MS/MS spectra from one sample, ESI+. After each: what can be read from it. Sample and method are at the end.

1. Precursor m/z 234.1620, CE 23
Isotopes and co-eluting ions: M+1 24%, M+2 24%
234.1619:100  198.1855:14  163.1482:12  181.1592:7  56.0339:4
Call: Ion formula probably C12H25ClNO+. A better scan would help confirm this. tR 2.6 min.

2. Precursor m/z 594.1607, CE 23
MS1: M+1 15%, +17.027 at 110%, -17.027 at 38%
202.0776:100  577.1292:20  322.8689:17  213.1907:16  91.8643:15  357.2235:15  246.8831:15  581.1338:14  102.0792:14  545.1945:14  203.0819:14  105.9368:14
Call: Ion formula probably C30H28NO12+. A better scan would help confirm this. Much of the strong signal is not assigned to this ion. tR 2.6 min.

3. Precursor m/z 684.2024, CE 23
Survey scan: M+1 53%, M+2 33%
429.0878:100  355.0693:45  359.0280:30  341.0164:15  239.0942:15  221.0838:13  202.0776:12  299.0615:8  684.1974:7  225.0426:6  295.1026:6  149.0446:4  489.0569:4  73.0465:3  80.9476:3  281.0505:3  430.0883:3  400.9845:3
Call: Likely siloxane background ion. Confidence 0.95. tR 2.6 min.

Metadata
Sample origin: Homo sapiens
MS platform: Thermo Orbitrap Exploris 240
Time: 48 hours post infection
Strain: HFF-hTERT fibroblasts
Material: cultured fibroblast cells
Treatment: mock infection
Run details: infection status: Uninfected; sample source: Primary human fibroblast cells (HFF)
Dataset: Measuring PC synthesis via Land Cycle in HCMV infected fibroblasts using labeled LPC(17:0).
